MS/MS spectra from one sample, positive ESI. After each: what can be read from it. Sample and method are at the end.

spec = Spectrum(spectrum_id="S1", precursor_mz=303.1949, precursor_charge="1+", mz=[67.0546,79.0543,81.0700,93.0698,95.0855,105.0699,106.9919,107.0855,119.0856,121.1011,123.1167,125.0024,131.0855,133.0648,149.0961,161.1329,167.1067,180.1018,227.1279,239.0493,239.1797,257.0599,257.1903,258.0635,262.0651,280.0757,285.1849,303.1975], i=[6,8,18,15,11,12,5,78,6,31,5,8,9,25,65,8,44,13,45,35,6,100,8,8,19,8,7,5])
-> Ion formula C19H27O3+; adduct and structure open. Retention time: 4.1 min.
Assigned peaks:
303.1975 = C19H27O3+ precursor
285.1849 = C19H25O2+ loss of H2O
257.1903 = C18H25O+ loss of CH2O2
239.1797 = C18H23+ loss of CH2O2 + H2O
167.1067 = C10H15O2+ loss of C9H12O
161.1329 = C12H17+ loss of C7H10O3
149.0961 = C10H13O+ loss of C9H14O2
133.0648 = C9H9O+ loss of C10H18O2
131.0855 = C10H11+ loss of C9H16O3
123.1167 = C9H15+ loss of C10H12O3
121.1011 = C9H13+ loss of C10H14O3
119.0856 = C9H11+ loss of C10H16O3
107.0855 = C8H11+ loss of C11H16O3
105.0699 = C8H9+ loss of C11H18O3
95.0855 = C7H11+
93.0698 = C7H9+
81.0700 = C6H9+
79.0543 = C6H7+
67.0546 = C5H7+

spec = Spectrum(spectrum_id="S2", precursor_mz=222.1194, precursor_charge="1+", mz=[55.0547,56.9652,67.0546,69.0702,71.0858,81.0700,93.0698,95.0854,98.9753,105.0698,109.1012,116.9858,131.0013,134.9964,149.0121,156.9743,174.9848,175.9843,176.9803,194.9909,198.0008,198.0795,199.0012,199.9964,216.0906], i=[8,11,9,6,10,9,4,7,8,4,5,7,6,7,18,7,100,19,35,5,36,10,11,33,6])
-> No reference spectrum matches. Formula: undetermined. By mass alone: 95.0854 C7H11+. Retention time: 4.4 min.

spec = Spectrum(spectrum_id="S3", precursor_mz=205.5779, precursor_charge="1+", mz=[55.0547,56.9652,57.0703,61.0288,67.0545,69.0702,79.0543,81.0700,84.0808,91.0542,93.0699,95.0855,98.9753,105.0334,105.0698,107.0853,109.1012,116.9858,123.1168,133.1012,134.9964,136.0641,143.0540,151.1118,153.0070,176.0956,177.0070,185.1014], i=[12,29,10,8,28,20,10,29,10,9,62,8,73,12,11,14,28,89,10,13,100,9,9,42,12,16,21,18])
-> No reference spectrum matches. Formula: undetermined. Retention time: 4.5 min.

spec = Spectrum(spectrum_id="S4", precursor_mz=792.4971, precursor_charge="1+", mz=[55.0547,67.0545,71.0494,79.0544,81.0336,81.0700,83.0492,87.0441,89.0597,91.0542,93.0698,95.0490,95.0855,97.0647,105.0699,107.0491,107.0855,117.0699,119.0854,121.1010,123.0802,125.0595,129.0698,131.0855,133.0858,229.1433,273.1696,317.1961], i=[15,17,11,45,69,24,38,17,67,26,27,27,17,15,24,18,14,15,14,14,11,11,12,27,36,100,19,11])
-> C36H74NO17+; most likely C36H70O17 as [M+NH4]+. No structure assigned. Retention time: 4.5 min.
Possible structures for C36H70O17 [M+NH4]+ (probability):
O=C(O)CCCCCCCCC(=O)OCCOCCOCCOCCOCCOCCOCCOCCOCCOCCOCCOCCOCCO (in silico) (10%)
something else (90%)
Assigned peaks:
317.1961 = C16H29O6+
273.1696 = C14H25O5+
229.1433 = C12H21O4+
131.0855 = C10H11+
129.0698 = C10H9+
125.0595 = C7H9O2+
123.0802 = C8H11O+
121.1010 = C9H13+
119.0854 = C9H11+
117.0699 = C9H9+
107.0855 = C8H11+
107.0491 = C7H7O+
105.0699 = C8H9+
97.0647 = C6H9O+
95.0855 = C7H11+
95.0490 = C6H7O+
93.0698 = C7H9+
91.0542 = C7H7+
89.0597 = C4H9O2+
87.0441 = C4H7O2+
83.0492 = C5H7O+
81.0700 = C6H9+
81.0336 = C5H5O+
79.0544 = C6H7+
71.0494 = C4H7O+
67.0545 = C5H7+
55.0547 = C4H7+

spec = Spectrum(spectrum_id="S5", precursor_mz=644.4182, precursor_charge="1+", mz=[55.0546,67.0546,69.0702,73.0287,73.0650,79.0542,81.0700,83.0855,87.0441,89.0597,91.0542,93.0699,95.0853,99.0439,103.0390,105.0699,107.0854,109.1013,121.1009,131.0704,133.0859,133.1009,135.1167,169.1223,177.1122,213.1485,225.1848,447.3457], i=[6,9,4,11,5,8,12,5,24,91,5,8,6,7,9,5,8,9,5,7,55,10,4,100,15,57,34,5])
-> C30H62NO13+; most likely C30H58O13 as [M+NH4]+. No structure assigned. Retention time: 5.0 min.
Assigned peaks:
447.3457 = C28H47O4+ loss of C2H15NO9
225.1848 = C14H25O2+
213.1485 = C12H21O3+
177.1122 = C8H17O4+
169.1223 = C10H17O2+
135.1167 = C10H15+
131.0704 = C6H11O3+
121.1009 = C9H13+
109.1013 = C8H13+
107.0854 = C8H11+
105.0699 = C8H9+
103.0390 = C4H7O3+
99.0439 = C5H7O2+
95.0853 = C7H11+
93.0699 = C7H9+
91.0542 = C7H7+
89.0597 = C4H9O2+
87.0441 = C4H7O2+
83.0855 = C6H11+
81.0700 = C6H9+
79.0542 = C6H7+
73.0650 = C4H9O+
73.0287 = C3H5O2+
69.0702 = C5H9+
67.0546 = C5H7+
55.0546 = C4H7+

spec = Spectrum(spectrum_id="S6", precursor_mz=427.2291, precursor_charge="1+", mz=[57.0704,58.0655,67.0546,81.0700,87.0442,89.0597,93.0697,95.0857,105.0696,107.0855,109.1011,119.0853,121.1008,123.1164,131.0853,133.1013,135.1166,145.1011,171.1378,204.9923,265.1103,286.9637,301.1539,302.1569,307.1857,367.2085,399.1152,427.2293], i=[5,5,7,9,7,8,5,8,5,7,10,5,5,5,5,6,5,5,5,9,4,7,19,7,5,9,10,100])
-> Best ion formula, uncertain: C20H36NaO8+. Another ion of the same compound would help confirm this. Retention time: 5.0 min.
Assigned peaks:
427.2293 = C20H36NaO8+ precursor
367.2085 = C18H32NaO6+ loss of C2H4O2
171.1378 = C10H19O2+
145.1011 = C11H13+
135.1166 = C10H15+
131.0853 = C10H11+
123.1164 = C9H15+
121.1008 = C9H13+
119.0853 = C9H11+
109.1011 = C8H13+
107.0855 = C8H11+
105.0696 = C8H9+
95.0857 = C7H11+
93.0697 = C7H9+
89.0597 = C4H9O2+
87.0442 = C4H7O2+
81.0700 = C6H9+
67.0546 = C5H7+
57.0704 = C4H9+

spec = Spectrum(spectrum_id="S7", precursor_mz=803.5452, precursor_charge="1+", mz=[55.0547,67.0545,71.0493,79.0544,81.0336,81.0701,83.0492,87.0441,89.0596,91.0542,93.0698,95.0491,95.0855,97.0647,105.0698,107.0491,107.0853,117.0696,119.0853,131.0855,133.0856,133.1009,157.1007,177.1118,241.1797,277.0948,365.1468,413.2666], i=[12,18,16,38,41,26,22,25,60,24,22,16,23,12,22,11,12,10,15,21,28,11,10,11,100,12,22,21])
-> Best ion formula, uncertain: C48H76NaO8+. Another ion of the same compound would help confirm this. Retention time: 5.2 min.
Assigned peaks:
241.1797 = C14H25O3+
157.1007 = C12H13+
131.0855 = C10H11+
119.0853 = C9H11+
117.0696 = C9H9+
107.0853 = C8H11+
107.0491 = C7H7O+
105.0698 = C8H9+
97.0647 = C6H9O+
95.0855 = C7H11+
95.0491 = C6H7O+
93.0698 = C7H9+
91.0542 = C7H7+
87.0441 = C4H7O2+
83.0492 = C5H7O+
81.0701 = C6H9+
81.0336 = C5H5O+
79.0544 = C6H7+
71.0493 = C4H7O+
67.0545 = C5H7+
55.0547 = C4H7+

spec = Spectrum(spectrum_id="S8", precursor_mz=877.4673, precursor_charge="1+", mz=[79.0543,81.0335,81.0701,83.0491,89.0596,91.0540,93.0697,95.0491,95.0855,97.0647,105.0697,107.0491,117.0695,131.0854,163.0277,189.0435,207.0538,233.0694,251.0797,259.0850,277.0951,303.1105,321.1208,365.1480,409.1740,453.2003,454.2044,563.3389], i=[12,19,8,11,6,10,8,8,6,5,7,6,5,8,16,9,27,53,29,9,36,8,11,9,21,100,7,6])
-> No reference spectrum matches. Formula: undetermined. By mass alone: 131.0854 C10H11+, 117.0695 C9H9+, 107.0491 C7H7O+, 105.0697 C8H9+, 95.0855 C7H11+, 93.0697 C7H9+, 91.0540 C7H7+, 89.0596 C4H9O2+, 83.0491 C5H7O+, 81.0701 C6H9+, 81.0335 C5H5O+, 79.0543 C6H7+. Retention time: 5.3 min.

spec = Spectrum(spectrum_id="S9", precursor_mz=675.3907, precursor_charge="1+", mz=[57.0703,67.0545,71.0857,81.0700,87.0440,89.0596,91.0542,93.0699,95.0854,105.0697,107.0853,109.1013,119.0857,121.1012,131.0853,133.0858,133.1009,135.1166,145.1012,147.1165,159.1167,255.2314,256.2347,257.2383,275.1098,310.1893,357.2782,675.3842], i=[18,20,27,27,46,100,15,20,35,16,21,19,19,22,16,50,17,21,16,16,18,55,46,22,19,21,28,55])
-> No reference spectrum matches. Formula: undetermined. By mass alone: 159.1167 C12H15+, 147.1165 C11H15+, 145.1012 C11H13+, 135.1166 C10H15+, 131.0853 C10H11+, 121.1012 C9H13+, 119.0857 C9H11+, 109.1013 C8H13+, 107.0853 C8H11+, 105.0697 C8H9+, 95.0854 C7H11+, 93.0699 C7H9+, 91.0542 C7H7+, 89.0596 C4H9O2+, 87.0440 C4H7O2+, 81.0700 C6H9+, 71.0857 C5H11+, 67.0545 C5H7+, 57.0703 C4H9+. Retention time: 7.3 min.

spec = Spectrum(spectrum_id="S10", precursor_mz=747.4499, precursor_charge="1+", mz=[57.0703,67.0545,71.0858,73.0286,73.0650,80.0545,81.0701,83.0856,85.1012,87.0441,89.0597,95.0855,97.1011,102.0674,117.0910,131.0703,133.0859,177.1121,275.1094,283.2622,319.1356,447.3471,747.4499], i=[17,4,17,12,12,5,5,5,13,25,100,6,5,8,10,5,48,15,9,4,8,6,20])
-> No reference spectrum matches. Formula: undetermined. By mass alone: 95.0855 C7H11+, 89.0597 C4H9O2+, 87.0441 C4H7O2+, 85.1012 C6H13+, 83.0856 C6H11+, 73.0650 C4H9O+, 73.0286 C3H5O2+, 71.0858 C5H11+, 57.0703 C4H9+. Retention time: 7.9 min.

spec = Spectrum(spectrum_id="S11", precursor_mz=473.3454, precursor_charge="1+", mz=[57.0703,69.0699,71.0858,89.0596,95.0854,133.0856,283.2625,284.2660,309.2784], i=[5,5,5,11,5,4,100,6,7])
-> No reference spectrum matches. Tentative formulas, best first: C26H49O7+, score 0.36. By mass alone: 95.0854 C7H11+, 89.0596 C4H9O2+. Retention time: 8.0 min.

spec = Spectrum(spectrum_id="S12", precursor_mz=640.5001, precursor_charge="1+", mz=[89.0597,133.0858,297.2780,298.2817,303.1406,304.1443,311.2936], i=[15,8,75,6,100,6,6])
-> Best ion formula, uncertain: C33H70NO10+. This scan alone may not settle the call. Retention time: 8.3 min.

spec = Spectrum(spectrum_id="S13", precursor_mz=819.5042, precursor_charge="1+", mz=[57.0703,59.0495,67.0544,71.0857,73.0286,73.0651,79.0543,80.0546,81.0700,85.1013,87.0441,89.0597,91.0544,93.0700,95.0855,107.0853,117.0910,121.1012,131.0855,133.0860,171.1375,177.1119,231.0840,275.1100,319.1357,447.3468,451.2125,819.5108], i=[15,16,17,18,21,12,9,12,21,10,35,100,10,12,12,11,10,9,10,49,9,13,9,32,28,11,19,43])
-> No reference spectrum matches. Formula: undetermined. By mass alone: 131.0855 C10H11+, 121.1012 C9H13+, 117.0910 C6H13O2+, 107.0853 C8H11+, 95.0855 C7H11+, 93.0700 C7H9+, 91.0544 C7H7+, 89.0597 C4H9O2+, 87.0441 C4H7O2+, 85.1013 C6H13+, 81.0700 C6H9+, 79.0543 C6H7+, 73.0651 C4H9O+, 73.0286 C3H5O2+, 71.0857 C5H11+, 67.0544 C5H7+, 59.0495 C3H7O+, 57.0703 C4H9+. Retention time: 8.5 min.

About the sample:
Sample origin: Homo sapiens
Acquired on: Q Exactive
Study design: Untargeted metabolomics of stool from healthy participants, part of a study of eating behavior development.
Clinical group: healthy
Method: C18 RP-UHPLC, Q Exactive, positive mode
Material: stool
Extract: ethanol-water (9:1)
Study: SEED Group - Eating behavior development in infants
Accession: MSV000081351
